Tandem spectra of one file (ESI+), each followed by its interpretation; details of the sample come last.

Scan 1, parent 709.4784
**> 20 %** 79.056 / 81.070 [C6H9+] / 93.071 / 95.086 [C7H11+] / 107.086 [C8H11+] / 109.102 [C8H13+] / 121.103 / 134.982 [CH5NaO4P+] / 597.486 / 598.490 / 599.501 [C37H68NaO4+]
**5–20 %** 83.086 [C6H11+] / 91.056 / 97.103 / 105.071 / 113.001 [CH6O4P+] / 119.087 / 123.119 / 133.103 / 135.119 / 147.119 / 161.135 / 169.026 / 181.125 / 184.074 [C9H12O4+•] / 261.225 / 263.241 / 575.512 / 595.484 / 596.474 / 709.479 [precursor]
**≤ 5 %** 95.051 / 131.087 [C10H11+] / 145.102 [C11H13+] / 149.135 / 175.150
Annotation: Likely CCCCCC=CCC=CCCCCCCCC(=O)OC(COC(=O)CCCCCCCCCCCCCCC)COP(=O)(O)OC or a close isomer (C38H71O8P, [M+Na]+). Likely class: Glycerophospholipids. It comes off at 331 s.
Candidates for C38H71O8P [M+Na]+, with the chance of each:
- CCCCCC=CCC=CCCCCCCCC(=O)OC(COC(=O)CCCCCCCCCCCCCCC)COP(=O)(O)OC 6%
- CCCCCC=CCC=CCCCCCCCCCC(=O)OC(COC(=O)CCCCCCCCCCCCC)COP(=O)(O)OC 4%
- CCCCCCC=CCC=CCCCCCCCC(=O)OC(COC(=O)CCCCCCCCCCCCCC)COP(=O)(O)OC 4%
- something else 86%

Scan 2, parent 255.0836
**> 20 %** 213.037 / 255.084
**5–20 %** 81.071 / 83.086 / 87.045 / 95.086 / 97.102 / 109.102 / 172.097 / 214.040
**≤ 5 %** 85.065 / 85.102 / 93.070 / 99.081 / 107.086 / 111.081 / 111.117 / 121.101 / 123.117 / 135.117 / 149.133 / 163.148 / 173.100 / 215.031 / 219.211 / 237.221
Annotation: Mass differences fit C3H6 to 213.037. Fragments with one fitting formula: 97.102 C7H13+, 95.086 C7H11+, 87.045 C4H7O2+, 83.086 C6H11+, 81.071 C6H9+. Candidate ion formulas, none certain: C16H15OS+, score 0.30. It comes off at 331 s.

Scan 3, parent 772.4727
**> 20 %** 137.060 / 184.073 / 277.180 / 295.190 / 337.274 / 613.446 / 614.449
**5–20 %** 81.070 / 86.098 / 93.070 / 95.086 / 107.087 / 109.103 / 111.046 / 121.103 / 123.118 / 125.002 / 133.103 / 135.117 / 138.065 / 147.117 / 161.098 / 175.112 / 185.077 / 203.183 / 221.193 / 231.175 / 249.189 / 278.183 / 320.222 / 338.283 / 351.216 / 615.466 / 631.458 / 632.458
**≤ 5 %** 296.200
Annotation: Fragments with one fitting formula: 147.117 C11H15+, 135.117 C10H15+, 95.086 C7H11+, 93.070 C7H9+, 81.070 C6H9+. It comes off at 333 s.

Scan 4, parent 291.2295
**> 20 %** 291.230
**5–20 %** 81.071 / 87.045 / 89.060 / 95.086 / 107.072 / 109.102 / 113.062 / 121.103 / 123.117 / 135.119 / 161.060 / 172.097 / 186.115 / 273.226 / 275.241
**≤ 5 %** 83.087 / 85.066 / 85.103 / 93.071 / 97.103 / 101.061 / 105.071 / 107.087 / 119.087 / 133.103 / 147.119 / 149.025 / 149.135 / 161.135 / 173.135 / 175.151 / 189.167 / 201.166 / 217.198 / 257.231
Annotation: The ion is C17H32NaO2+. Another ion of the same compound would help confirm this. It comes off at 333 s.

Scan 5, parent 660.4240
**> 20 %** 81.070 [C6H9+] / 95.086 [C7H11+] / 184.073 [C5H15NO4P+] / 519.404 [C32H55O5+] / 520.408
**5–20 %** 79.055 [C6H7+] / 85.065 [C5H9O+] / 86.098 / 89.060 / 91.055 [C7H7+] / 93.070 [C7H9+] / 107.086 [C8H11+] / 109.102 [C8H13+] / 119.086 [C9H11+] / 121.102 [C9H13+] / 123.117 [C9H15+] / 133.086 / 147.119 / 165.127 [C11H17O+] / 208.170 [C13H22NO+] / 226.180 [C13H24NO2+] / 247.206 [C17H27O+] / 291.232 [C19H31O2+] / 380.183 [C16H31NO7P+] / 521.412 / 642.413 [C34H61NO8P+ (H2O lost)] / 643.418
**≤ 5 %** 83.087 / 85.103 / 105.072 / 121.067 / 135.119 / 137.133 [C10H17+] / 306.152 / 337.280 / 362.179
Annotation: Best ion formula, uncertain: C34H63NO9P+. It comes off at 334 s.

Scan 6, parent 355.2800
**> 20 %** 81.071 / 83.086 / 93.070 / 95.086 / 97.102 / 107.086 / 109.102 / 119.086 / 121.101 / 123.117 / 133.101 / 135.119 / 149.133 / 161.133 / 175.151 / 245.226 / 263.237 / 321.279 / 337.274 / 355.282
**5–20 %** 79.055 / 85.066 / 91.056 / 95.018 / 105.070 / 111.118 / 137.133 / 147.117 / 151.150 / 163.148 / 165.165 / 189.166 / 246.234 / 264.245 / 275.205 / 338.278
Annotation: Fragments with one fitting formula: 165.165 C12H21+, 149.133 C11H17+, 147.117 C11H15+, 137.133 C10H17+, 133.101 C10H13+, 123.117 C9H15+, 121.101 C9H13+, 119.086 C9H11+, 109.102 C8H13+, 107.086 C8H11+, 105.070 C8H9+, 97.102 C7H13+, 95.086 C7H11+, 93.070 C7H9+, 83.086 C6H11+, 81.071 C6H9+, 79.055 C6H7+. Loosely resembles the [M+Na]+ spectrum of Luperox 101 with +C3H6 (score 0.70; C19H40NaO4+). It comes off at 335 s.

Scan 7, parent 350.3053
**> 20 %** 81.070 [C6H9+] / 89.061 / 95.087 / 109.103 / 121.103 / 123.118 / 151.099 / 287.237 [C20H31O+ (C2H9NO lost)] / 305.247 [C20H33O2+ (C2H7N lost)] / 306.256 [C20H34O2+•] / 307.263 [C20H35O2+ (C2H5N lost)] / 333.285
**5–20 %** 83.087 [C6H11+] / 85.103 / 87.045 [C4H7O2+] / 93.071 [C7H9+] / 97.102 / 107.087 [C8H11+] / 119.087 [C9H11+] / 133.103 / 135.119 / 137.097 [C9H13O+] / 147.118 / 149.134 [C11H17+] / 151.113 [C10H15O+] / 159.118 [C12H15+] / 161.134 [C12H17+] / 201.166 / 215.181 / 269.231 / 271.246 / 288.244 [C20H32O+•] / 304.264 [C20H34NO+ (C2H6O lost)] / 305.215 / 305.284 [C21H37O+ (CH3NO lost)] / 334.286
Annotation: Likely formula C22H36O2 ([M+NH4]+, ion C22H40NO2+). It comes off at 335 s.

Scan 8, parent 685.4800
**> 20 %** 81.071 [C6H9+] / 83.087 / 85.102 [C6H13+] / 93.070 [C7H9+] / 95.086 [C7H11+] / 107.086 [C8H11+] / 109.103 / 121.101 [C9H13+] / 169.029 / 184.074 [C9H12O4+•] / 208.169 / 261.222 [C18H29O+] / 573.487 [C37H65O4+] / 574.492 / 575.502 [C37H67O4+]
**5–20 %** 79.055 [C6H7+] / 89.061 / 91.056 / 97.103 / 105.071 / 113.000 [CH6O4P+] / 119.087 / 123.117 [C9H15+] / 133.087 / 133.103 / 135.119 / 145.103 [C11H13+] / 147.118 / 149.133 [C11H17+] / 209.176 / 313.273 [C19H37O3+] / 314.283 / 317.249 [C21H33O2+] / 380.189 / 618.424 / 619.416 [C36H60O6P+ (C2H10O2 lost)]
Annotation: Tentatively CCC=CCC=CCC=CCCCCCCCC(=O)OC(COC(=O)CCCCCCCCCCCCCCC)COP(=O)(O)OC or a related isomer (C38H69O8P, [M+H]+). It comes off at 336 s.
Candidates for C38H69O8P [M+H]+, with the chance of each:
- CCC=CCC=CCC=CCCCCCCCC(=O)OC(COC(=O)CCCCCCCCCCCCCCC)COP(=O)(O)OC 52%
- CCC=CCC=CCC=CCCCCCCCC(=O)OCC(COP(=O)(O)OC)OC(=O)CCCCCCCCCCCCCCC (in silico) 3%
- something else 45%

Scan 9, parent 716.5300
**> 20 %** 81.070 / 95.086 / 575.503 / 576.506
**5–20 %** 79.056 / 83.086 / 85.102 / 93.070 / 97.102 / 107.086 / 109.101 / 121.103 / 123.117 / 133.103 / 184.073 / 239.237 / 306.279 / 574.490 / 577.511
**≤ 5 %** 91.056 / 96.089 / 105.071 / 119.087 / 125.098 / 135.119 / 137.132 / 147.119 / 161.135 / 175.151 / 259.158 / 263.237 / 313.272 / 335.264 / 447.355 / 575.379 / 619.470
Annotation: Fragments with one fitting formula: 123.117 C9H15+, 109.101 C8H13+, 107.086 C8H11+, 97.102 C7H13+, 95.086 C7H11+, 93.070 C7H9+, 85.102 C6H13+, 83.086 C6H11+, 81.070 C6H9+. It comes off at 336 s.

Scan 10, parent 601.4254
**> 20 %** 81.070 [C6H9+] / 93.070 [C7H9+] / 95.050 [C6H7O+] / 95.086 [C7H11+] / 105.070 [C8H9+] / 107.086 [C8H11+] / 109.102 [C8H13+] / 119.087 / 121.101 [C9H13+] / 123.082 / 131.086 [C10H11+] / 133.101 [C10H13+] / 135.117 [C10H15+] / 143.086 [C11H11+] / 145.101 [C11H13+] / 147.081 [C10H11O+] / 147.119 / 149.096 [C10H13O+] / 157.101 [C12H13+] / 159.117 [C12H15+] / 161.096 [C11H13O+] / 163.112 [C11H15O+] / 165.091 [C10H13O2+] / 167.107 [C10H15O2+] / 171.117 [C13H15+] / 173.133 [C13H17+] / 183.120 / 185.132 [C14H17+] / 195.117 [C15H15+] / 197.136 / 203.143 [C14H19O+] / 209.132 [C16H17+] / 211.149 [C16H19+] / 221.157 / 223.151 / 233.154 [C15H21O2+]
Annotation: The ion is C40H57O4+. Likely class: Prenol lipids. It comes off at 336 s.

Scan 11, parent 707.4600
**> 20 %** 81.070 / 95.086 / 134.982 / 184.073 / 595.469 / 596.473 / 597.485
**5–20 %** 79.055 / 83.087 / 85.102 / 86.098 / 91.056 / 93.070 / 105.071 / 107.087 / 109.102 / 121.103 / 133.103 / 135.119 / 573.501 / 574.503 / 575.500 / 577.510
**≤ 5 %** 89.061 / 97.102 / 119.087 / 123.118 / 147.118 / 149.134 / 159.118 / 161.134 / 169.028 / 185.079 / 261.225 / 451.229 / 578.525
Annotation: Fragments with one fitting formula: 109.102 C8H13+, 95.086 C7H11+, 93.070 C7H9+, 81.070 C6H9+, 79.055 C6H7+. It comes off at 337 s.

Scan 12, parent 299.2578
**> 20 %** 81.070 [C6H9+] / 83.086 [C6H11+] / 95.086 [C7H11+] / 97.103 / 109.101 [C8H13+] / 283.263
**5–20 %** 85.066 / 85.102 [C6H13+] / 93.070 [C7H9+] / 99.081 [C6H11O+] / 107.087 / 111.117 [C8H15+] / 113.060 [C6H9O2+] / 119.086 [C9H11+] / 121.103 / 123.117 [C9H15+] / 133.101 [C10H13+] / 135.117 [C10H15+] / 137.133 [C10H17+] / 147.117 [C11H15+] / 149.133 [C11H17+] / 151.148 [C11H19+] / 161.133 [C12H17+] / 163.148 [C12H19+] / 175.151 / 245.227 [C18H29+ (3 H2O lost)] / 247.242 / 263.238 [C18H31O+ (2 H2O lost)] / 283.234 / 284.266
**≤ 5 %** 105.071 / 137.098 / 151.114 / 165.164 [C12H21+] / 189.167 / 283.217
Annotation: Likely formula C18H34O3 ([M+H]+, ion C18H35O3+). It comes off at 337 s.

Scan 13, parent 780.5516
**> 20 %** 184.073 [C5H15NO4P+]
**5–20 %** 86.097 [C5H12N+] / 125.000 [C2H6O4P+] / 146.982
**≤ 5 %** 185.077 / 597.484 [C32H70O7P+] / 598.488 / 721.476 / 780.550 [precursor]
Annotation: Likely the lipid PC 36:5 (C44H78NO8P, [M+H]+). It comes off at 337 s.

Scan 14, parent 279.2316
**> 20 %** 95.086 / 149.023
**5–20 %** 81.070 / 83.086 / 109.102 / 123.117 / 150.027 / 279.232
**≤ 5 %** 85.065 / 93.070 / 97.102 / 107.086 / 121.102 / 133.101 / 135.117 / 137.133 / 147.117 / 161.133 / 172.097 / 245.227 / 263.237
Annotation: The ion is C18H31O2+. Some main peaks are unassigned, so the spectrum may be mixed. It comes off at 338 s.

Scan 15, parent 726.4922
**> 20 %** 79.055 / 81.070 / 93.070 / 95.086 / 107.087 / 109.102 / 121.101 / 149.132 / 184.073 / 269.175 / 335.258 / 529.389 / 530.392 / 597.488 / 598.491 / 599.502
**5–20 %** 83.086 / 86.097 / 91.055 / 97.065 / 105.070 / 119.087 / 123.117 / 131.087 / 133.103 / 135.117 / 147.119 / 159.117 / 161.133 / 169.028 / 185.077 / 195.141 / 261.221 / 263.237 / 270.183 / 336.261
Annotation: Fragments with one fitting formula: 161.133 C12H17+, 159.117 C12H15+, 149.132 C11H17+, 135.117 C10H15+, 123.117 C9H15+, 121.101 C9H13+, 109.102 C8H13+, 105.070 C8H9+, 97.065 C6H9O+, 95.086 C7H11+, 93.070 C7H9+, 91.055 C7H7+, 86.097 C5H12N+, 83.086 C6H11+, 81.070 C6H9+, 79.055 C6H7+. It comes off at 338 s.

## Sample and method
Organism or sample type: Zea mays
Acquired on: Q-Exactive
Sample: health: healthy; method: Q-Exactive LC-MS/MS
Study: 3D-Maize I
